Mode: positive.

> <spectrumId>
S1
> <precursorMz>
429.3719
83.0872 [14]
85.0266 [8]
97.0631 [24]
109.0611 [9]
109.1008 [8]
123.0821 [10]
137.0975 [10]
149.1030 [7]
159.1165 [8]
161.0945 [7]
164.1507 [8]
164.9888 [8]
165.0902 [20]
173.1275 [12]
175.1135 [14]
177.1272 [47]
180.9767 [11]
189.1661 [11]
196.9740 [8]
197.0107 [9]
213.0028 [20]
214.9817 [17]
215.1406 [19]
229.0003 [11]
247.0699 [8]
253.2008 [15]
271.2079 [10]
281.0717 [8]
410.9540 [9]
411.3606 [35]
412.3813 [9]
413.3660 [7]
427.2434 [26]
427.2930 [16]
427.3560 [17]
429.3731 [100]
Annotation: Best ion formula, uncertain: C29H49O2+. RT 698 s.

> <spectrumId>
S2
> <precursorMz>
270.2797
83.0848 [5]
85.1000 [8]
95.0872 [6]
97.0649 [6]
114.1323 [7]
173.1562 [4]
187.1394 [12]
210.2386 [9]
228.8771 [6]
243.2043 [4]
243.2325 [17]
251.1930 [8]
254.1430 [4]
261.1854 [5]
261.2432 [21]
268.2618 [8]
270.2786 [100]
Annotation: Best ion formula, uncertain: C17H36NO+. This scan alone may not settle the call. RT 699 s.

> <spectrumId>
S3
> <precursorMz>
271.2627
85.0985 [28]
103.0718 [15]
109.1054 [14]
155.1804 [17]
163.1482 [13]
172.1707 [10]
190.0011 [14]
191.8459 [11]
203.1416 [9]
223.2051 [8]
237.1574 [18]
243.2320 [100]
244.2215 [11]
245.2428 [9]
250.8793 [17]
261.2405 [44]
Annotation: Tentatively Ethyl pentadecanoate, CCCCCCCCCCCCCCC(=O)OCC or a related isomer (C17H34O2, [M+H]+). RT 700 s.

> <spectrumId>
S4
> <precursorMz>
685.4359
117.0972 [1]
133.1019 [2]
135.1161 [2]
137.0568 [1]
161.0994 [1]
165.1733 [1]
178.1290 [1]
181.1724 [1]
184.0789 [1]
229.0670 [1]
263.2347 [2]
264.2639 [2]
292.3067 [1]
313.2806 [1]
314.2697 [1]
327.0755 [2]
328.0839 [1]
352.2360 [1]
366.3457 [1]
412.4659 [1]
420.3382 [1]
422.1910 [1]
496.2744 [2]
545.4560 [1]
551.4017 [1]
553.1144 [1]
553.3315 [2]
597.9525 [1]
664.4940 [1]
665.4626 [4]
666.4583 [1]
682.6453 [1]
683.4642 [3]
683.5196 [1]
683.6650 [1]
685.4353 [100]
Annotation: Best ion formula, uncertain: C42H63NaO4P+. Another ion of the same compound would help confirm this. RT 700 s.

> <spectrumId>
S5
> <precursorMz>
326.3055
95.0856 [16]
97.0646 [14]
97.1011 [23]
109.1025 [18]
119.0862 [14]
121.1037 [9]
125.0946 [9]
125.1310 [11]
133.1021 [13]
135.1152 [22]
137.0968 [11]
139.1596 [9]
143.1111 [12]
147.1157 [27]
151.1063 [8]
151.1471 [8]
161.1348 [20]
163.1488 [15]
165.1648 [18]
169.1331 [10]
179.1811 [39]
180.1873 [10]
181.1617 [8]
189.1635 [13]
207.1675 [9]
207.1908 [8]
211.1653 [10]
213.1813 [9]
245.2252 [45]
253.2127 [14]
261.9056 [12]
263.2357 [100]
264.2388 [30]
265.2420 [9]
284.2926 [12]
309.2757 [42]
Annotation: The ion is C20H40NO2+. This scan alone may not settle the call. RT 703 s.

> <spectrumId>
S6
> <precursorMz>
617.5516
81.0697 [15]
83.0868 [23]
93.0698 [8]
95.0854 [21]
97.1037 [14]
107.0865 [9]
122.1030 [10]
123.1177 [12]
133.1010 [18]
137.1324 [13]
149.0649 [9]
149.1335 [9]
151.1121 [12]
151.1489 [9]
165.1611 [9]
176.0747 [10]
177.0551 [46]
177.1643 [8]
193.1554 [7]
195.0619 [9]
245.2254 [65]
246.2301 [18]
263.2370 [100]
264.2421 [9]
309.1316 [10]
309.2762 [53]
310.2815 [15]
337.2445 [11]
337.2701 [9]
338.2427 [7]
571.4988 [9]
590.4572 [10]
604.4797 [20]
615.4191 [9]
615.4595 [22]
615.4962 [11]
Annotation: Tentatively the lipid FA 18:2 ethyl ester (C20H36O2, [2M+H]+). Another ion of the same compound would help confirm this. RT 705 s.
Peak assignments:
263.2370: C18H31O+
245.2254: C18H29+
177.1643: C13H21+
177.0551: C10H9O3+
151.1489: C11H19+
151.1121: C10H15O+
137.1324: C10H17+
133.1010: C10H13+
95.0854: C7H11+
93.0698: C7H9+
81.0697: C6H9+

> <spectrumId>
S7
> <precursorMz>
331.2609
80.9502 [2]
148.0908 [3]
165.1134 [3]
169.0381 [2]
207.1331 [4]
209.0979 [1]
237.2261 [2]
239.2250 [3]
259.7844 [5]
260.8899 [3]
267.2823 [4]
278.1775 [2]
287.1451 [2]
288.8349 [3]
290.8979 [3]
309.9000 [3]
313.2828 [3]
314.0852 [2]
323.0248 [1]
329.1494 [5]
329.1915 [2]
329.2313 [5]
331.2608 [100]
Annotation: The ion is C20H36NaO2+. Another ion of the same compound would help confirm this. RT 705 s.

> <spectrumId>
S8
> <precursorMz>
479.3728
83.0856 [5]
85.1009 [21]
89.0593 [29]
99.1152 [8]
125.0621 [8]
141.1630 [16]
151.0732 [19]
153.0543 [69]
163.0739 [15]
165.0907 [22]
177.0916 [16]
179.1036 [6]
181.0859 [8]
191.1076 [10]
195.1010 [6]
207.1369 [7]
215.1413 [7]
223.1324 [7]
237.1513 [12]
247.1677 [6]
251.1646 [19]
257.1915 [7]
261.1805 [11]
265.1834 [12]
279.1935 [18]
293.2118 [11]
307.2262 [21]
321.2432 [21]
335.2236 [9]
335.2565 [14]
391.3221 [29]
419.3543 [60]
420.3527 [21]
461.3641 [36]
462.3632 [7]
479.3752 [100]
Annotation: Ion C29H51O5+, likely [M+H]+ of C29H50O5; structure open. RT 708 s.

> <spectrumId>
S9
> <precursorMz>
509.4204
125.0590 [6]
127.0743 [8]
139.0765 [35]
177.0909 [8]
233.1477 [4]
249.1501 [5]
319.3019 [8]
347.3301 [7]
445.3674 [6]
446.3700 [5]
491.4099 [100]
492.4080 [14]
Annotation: Best ion formula, uncertain: C31H57O5+. This scan alone may not settle the call. RT 710 s.
Peak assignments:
491.4099: C31H55O4+ (loss of H2O)
445.3674: C29H49O3+ (loss of C2H8O2)
347.3301: C24H43O+ (loss of C7H14O4)
177.0909: C11H13O2+
127.0743: C7H11O2+
125.0590: C7H9O2+

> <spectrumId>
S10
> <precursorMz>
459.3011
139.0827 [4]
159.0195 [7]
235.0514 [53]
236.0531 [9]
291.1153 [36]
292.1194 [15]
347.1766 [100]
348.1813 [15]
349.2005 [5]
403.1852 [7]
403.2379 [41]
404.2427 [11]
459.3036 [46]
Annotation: Ion C28H44O3P+, likely [M+H]+ of C28H43O3P; structure open. Class: Benzene and substituted derivatives. This scan alone may not settle the call. RT 711 s.
Ranked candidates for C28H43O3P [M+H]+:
bis(2,4-ditert-butylphenyl) hydrogen phosphite, CC(C)(C)c1ccc(OP(O)Oc2ccc(C(C)(C)C)cc2C(C)(C)C)c(C(C)(C)C)c1 43%
bis(2,6-ditert-butylphenyl) hydrogen phosphite, CC(C)(C)c1cccc(C(C)(C)C)c1OP(O)Oc1c(C(C)(C)C)cccc1C(C)(C)C 3%
none of these 54%
Peak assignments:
459.3036: C28H44O3P+ precursor
347.1766: C20H28O3P+ (loss of C8H16)
235.0514: C12H12O3P+
159.0195: C6H8O3P+

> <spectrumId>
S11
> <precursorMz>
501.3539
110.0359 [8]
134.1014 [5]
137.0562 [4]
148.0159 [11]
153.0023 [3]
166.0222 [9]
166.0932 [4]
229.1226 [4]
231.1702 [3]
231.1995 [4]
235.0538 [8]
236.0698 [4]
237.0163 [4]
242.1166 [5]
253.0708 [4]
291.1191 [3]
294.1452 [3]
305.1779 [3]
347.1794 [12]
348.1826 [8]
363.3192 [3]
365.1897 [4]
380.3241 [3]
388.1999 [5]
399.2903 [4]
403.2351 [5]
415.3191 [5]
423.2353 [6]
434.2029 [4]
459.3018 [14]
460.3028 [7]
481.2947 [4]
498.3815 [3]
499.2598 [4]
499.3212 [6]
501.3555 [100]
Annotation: Best ion formula, uncertain: C29H50NaO5+. Another ion of the same compound would help confirm this. RT 711 s.

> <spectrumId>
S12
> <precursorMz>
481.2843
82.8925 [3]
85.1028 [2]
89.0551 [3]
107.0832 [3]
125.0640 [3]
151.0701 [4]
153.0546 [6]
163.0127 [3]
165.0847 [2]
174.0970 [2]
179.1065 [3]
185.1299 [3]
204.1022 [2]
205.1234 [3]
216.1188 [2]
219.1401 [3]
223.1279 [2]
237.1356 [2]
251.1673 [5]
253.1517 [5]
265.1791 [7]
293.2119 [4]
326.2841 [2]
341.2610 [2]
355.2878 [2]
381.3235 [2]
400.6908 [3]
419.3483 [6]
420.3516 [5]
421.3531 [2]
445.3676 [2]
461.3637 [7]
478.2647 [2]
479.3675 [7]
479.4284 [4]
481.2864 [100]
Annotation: The ion is C28H43NaO3P+. Another ion of the same compound would help confirm this. RT 712 s.

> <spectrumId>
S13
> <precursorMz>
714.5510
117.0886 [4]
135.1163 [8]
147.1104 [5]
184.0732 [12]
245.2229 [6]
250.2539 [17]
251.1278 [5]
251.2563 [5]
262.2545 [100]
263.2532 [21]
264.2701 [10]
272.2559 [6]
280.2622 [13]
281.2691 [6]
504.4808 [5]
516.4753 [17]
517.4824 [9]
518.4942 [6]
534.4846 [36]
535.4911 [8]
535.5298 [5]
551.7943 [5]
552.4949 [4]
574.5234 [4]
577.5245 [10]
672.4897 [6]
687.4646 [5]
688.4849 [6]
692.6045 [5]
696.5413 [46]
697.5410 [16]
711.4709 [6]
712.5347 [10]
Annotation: The ion is C40H76NO9+. This scan alone may not settle the call. RT 713 s.

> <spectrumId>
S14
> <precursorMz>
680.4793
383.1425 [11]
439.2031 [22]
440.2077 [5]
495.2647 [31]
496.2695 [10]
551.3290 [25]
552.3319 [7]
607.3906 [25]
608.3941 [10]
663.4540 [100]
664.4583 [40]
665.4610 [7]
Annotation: [M+NH4]+ of C42H63O4P; probably Tris(2,4-di-tert-butylphenyl)phosphate, CC(C)(C)c1ccc(OP(=O)(Oc2ccc(C(C)(C)C)cc2C(C)(C)C)Oc2ccc(C(C)(C)C)cc2C(C)(C)C)c(C(C)(C)C)c1 or a near isomer. Class: Organic phosphoric acids and derivatives. RT 716 s.
Ranked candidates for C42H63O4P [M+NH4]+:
Tris(2,4-di-tert-butylphenyl)phosphate, CC(C)(C)c1ccc(OP(=O)(Oc2ccc(C(C)(C)C)cc2C(C)(C)C)Oc2ccc(C(C)(C)C)cc2C(C)(C)C)c(C(C)(C)C)c1 39%
none of these 61%
Peak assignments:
663.4540: C42H64O4P+ (loss of NH3)
607.3906: C38H56O4P+ (loss of C4H11N)
551.3290: C34H48O4P+ (loss of C8H19N)
495.2647: C30H40O4P+ (loss of C12H27N)
439.2031: C26H32O4P+

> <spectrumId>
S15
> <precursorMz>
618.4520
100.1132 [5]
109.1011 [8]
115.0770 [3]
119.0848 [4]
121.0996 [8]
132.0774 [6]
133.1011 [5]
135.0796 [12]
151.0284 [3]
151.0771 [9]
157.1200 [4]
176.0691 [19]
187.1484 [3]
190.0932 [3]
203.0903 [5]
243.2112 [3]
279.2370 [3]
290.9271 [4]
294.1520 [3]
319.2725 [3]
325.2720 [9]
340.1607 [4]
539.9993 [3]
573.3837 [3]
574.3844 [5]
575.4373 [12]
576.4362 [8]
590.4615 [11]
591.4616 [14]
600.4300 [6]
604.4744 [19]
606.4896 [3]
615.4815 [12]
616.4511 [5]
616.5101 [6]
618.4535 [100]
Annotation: Low-mass fragments fit 133.1011 C10H13+, 109.1011 C8H13+. RT 721 s.

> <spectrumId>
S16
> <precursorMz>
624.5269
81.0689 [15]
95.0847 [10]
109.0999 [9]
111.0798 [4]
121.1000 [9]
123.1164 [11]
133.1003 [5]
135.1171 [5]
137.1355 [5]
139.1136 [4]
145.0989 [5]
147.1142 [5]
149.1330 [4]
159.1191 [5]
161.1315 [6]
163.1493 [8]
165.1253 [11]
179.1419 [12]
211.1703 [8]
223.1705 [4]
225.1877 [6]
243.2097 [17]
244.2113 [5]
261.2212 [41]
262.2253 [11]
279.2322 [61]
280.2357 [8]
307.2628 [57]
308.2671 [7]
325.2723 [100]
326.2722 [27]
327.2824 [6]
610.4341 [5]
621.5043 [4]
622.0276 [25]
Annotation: Best ion formula, uncertain: C38H71O6+. What was isolated is the M+1 isotope of that ion. RT 722 s.

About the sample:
Sample origin: Mus musculus
MS platform: maXis
Dataset: CalTech murine model autism study
MassIVE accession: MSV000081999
